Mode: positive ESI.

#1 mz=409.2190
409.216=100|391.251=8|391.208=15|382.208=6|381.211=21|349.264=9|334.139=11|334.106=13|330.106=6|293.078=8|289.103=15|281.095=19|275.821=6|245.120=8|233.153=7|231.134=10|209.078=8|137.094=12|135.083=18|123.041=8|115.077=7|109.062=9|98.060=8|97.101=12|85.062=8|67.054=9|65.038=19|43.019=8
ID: Neutral losses: H2O to 391.208, HCN to 382.208. Low-mass fragments fit 97.101 C7H13+, 67.054 C5H7+, 43.019 C2H3O+. Formula: undetermined. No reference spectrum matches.

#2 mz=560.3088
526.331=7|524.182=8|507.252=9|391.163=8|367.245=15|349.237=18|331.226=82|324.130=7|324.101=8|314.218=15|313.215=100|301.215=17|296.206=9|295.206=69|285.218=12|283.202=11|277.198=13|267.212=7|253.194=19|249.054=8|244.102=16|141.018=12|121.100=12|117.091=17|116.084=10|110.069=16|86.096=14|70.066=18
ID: Low-mass fragments fit 86.096 C5H12N+, 70.066 C4H8N+. Possible markers: 70.066 (proline immonium). Formula: undetermined. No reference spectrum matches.

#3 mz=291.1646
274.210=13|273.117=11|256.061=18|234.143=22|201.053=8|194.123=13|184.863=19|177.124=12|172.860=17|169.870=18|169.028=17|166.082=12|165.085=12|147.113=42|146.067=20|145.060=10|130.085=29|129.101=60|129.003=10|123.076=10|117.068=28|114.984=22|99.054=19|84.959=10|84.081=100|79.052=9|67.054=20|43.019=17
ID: Low-mass fragments fit 145.060 C5H9N2O3+, 84.081 C5H10N+, 67.054 C5H7+, 43.019 C2H3O+. Possible markers: 84.081 (lysine or pipecolate immonium). Formula: undetermined. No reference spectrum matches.

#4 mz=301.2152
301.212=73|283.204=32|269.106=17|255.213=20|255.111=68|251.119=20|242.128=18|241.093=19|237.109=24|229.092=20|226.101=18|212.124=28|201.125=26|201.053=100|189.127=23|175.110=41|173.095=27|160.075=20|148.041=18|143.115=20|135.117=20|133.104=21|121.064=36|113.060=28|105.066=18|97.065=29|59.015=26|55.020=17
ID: Neutral losses: H2O to 283.204. Low-mass fragments fit 135.117 C10H15+, 97.065 C6H9O+. Formula: undetermined. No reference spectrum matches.

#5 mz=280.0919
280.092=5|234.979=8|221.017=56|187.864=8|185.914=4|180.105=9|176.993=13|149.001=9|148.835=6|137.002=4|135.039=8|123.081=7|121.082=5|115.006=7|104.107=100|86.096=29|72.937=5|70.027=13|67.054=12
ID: Tentatively Glycero-3-phosphocholine, C[N+](C)(C)CCOP(=O)([O-])OCC(O)CO (C8H20NO6P, [M+Na]+).
Chance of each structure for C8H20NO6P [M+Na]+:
Glycero-3-phosphocholine, C[N+](C)(C)CCOP(=O)([O-])OCC(O)CO (62%)
beta-glycerylphosphocholine, C[N+](C)(C)CCOP(=O)([O-])OC(CO)CO (9%)
not listed (29%)
Annotated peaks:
67.054 C5H7+
86.096 C5H12N+
104.107 C5H14NO+
123.081 C8H11O+
176.993 C3H7NaO5P+
221.017 C5H11NaO6P+ loss of C3H9N
280.092 precursor

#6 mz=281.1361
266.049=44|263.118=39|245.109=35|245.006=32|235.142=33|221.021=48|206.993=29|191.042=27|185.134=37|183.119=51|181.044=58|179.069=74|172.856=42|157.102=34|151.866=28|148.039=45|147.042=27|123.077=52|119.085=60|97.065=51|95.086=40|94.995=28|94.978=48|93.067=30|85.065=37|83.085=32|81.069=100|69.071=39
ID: Neutral losses: C6H10O5 to 119.085. Low-mass fragments fit 157.102 C12H13+, 95.086 C7H11+, 85.065 C5H9O+, 83.085 C6H11+, 81.069 C6H9+, 69.071 C5H9+. Formula: undetermined. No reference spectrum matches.

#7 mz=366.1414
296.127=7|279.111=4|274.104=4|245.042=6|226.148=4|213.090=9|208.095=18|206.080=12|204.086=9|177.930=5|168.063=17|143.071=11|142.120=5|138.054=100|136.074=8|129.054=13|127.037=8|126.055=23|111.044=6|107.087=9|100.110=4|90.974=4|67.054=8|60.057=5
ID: Low-mass fragments fit 107.087 C8H11+, 67.054 C5H7+. Candidate ion formulas, none certain: C13H25N3O7P+ (score 0.10, explains 94%). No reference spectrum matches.

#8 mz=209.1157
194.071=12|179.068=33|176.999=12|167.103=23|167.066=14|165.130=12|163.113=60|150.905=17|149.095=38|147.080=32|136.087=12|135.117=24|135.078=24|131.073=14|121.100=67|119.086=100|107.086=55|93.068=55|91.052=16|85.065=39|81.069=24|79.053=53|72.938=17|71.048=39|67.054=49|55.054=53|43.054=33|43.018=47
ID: Likely formula C12H16O3 ([M+H]+, ion C12H17O3+).
Annotated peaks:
43.018 C2H3O+
43.054 C3H7+
55.054 C4H7+
67.054 C5H7+
71.048 C4H7O+
79.053 C6H7+
81.069 C6H9+
85.065 C5H9O+
93.068 C7H9+
107.086 C8H11+
119.086 C9H11+ loss of C3H6O3
121.100 C9H13+ loss of C3H4O3
135.117 C10H15+ loss of C2H2O3
147.080 C10H11O+ loss of C2H6O2
149.095 C10H13O+ loss of C2H4O2

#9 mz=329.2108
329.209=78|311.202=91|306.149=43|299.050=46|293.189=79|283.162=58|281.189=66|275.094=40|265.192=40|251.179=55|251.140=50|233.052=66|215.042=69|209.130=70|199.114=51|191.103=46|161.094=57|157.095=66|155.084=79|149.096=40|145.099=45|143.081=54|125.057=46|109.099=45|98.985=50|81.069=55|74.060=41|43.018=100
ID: The ion is C21H29O3+. Much of the strong signal is not assigned to this ion.

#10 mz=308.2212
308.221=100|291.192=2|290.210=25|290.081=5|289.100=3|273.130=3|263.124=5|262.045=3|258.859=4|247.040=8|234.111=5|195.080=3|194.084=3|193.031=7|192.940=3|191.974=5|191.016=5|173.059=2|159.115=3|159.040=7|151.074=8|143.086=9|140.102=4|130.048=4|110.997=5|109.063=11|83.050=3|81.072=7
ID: The ion is C18H30NO3+.

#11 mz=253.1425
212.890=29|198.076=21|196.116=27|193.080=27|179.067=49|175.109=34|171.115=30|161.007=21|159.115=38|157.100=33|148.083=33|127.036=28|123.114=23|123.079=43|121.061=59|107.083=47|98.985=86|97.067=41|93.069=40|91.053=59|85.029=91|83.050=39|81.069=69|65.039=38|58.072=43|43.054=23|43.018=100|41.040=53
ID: Best ion formula, uncertain: C14H21O4+. Much of the strong signal is not assigned to this ion.

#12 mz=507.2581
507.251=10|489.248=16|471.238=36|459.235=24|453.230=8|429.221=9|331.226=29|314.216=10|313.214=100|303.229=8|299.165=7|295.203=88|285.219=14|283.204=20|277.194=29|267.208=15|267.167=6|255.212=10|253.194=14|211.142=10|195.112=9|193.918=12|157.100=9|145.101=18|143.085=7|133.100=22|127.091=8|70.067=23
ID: Best ion formula, uncertain: C27H39O9+.
Annotated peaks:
133.100 C10H13+
143.085 C11H11+
145.101 C11H13+
157.100 C12H13+
253.194 C19H25+
255.212 C19H27+
267.208 C20H27+
277.194 C21H25+
283.204 C20H27O+
285.219 C20H29O+
295.203 C21H27O+
299.165 C19H23O3+
303.229 C20H31O2+
313.214 C21H29O2+
331.226 C21H31O3+
453.230 C27H33O6+ loss of 3 H2O
459.235 C26H35O7+ loss of CH4O2
471.238 C27H35O7+ loss of 2 H2O
489.248 C27H37O8+ loss of H2O

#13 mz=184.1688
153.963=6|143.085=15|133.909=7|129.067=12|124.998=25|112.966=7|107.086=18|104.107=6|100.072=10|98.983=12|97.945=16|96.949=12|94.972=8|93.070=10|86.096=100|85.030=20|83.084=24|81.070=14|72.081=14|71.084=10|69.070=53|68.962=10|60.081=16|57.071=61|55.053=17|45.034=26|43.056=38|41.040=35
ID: Likely formula C11H21NO ([M+H]+, ion C11H22NO+).
Annotated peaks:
45.034 C2H5O+
55.053 C4H7+
57.071 C4H9+
60.081 C3H10N+
69.070 C5H9+
71.084 C5H11+
72.081 C4H10N+
81.070 C6H9+
83.084 C6H11+
86.096 C5H12N+ loss of C6H10O
93.070 C7H9+ loss of C4H13NO
104.107 C5H14NO+ loss of C6H8
107.086 C8H11+ loss of C3H11NO

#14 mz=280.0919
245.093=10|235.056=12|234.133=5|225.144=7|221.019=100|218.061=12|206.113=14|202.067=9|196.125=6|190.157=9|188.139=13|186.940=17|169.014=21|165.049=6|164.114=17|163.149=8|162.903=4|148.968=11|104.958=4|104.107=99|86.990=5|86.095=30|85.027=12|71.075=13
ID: Tentatively Glycero-3-phosphocholine, C[N+](C)(C)CCOP(=O)([O-])OCC(O)CO (C8H20NO6P, [M+Na]+).
Chance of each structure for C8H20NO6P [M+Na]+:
Glycero-3-phosphocholine, C[N+](C)(C)CCOP(=O)([O-])OCC(O)CO (62%)
beta-glycerylphosphocholine, C[N+](C)(C)CCOP(=O)([O-])OC(CO)CO (10%)
not listed (28%)
Annotated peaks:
85.027 C4H5O2+
104.107 C5H14NO+
221.019 C5H11NaO6P+ loss of C3H9N

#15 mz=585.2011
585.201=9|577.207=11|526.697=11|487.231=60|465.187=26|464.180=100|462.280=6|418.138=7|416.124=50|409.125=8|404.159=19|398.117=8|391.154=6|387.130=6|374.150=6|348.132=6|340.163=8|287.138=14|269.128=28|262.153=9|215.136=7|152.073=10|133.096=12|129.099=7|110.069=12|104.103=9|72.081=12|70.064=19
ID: Low-mass fragments fit 133.096 C5H13N2O2+, 72.081 C4H10N+, 70.064 C4H8N+. Possible markers: 70.064 (proline immonium). Formula: undetermined. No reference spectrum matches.

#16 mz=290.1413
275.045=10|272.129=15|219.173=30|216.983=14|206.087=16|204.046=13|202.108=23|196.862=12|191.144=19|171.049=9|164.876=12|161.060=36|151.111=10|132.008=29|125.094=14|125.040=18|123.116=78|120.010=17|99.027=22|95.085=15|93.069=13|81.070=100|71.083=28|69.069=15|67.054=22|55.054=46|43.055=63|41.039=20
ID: Best ion formula, uncertain: C13H24NO4S+.
Annotated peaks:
41.039 C3H5+
43.055 C3H7+
55.054 C4H7+
67.054 C5H7+
69.069 C5H9+
81.070 C6H9+
93.069 C7H9+
95.085 C7H11+
99.027 C5H7S+
120.010 C3H6NO2S+
123.116 C9H15+
151.111 C10H15O+
161.060 C10H9O2+
191.144 C13H19O+ loss of H5NO3S
202.108 C9H16NO4+ loss of C4H8S
272.129 C13H22NO3S+ loss of H2O

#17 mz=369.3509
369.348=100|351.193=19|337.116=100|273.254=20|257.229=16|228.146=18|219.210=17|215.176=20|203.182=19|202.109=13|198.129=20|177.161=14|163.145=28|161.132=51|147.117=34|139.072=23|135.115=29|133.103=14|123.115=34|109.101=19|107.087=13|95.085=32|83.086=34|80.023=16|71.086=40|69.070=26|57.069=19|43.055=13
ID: Best ion formula, uncertain: C27H45+.

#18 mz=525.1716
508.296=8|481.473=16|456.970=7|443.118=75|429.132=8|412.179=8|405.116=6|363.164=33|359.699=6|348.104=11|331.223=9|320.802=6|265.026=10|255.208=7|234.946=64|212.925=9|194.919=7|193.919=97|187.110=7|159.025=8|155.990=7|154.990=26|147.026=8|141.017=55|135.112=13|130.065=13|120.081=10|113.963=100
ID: Low-mass fragments fit 130.065 C9H8N+, 120.081 C8H10N+. Formula: undetermined. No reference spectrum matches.

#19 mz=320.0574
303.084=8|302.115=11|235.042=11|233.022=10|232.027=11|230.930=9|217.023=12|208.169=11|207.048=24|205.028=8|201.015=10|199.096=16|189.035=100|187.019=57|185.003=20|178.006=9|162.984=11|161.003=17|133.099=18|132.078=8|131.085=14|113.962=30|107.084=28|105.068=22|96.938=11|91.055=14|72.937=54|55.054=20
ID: Low-mass fragments fit 131.085 C10H11+, 91.055 C7H7+, 55.054 C4H7+. Formula: undetermined. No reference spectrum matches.

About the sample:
Organism or sample type: Homo sapiens
Acquired on: 6545 Q-TOF LC/MS
Project: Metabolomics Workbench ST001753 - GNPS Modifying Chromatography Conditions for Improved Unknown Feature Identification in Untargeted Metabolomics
Tags: GNPS
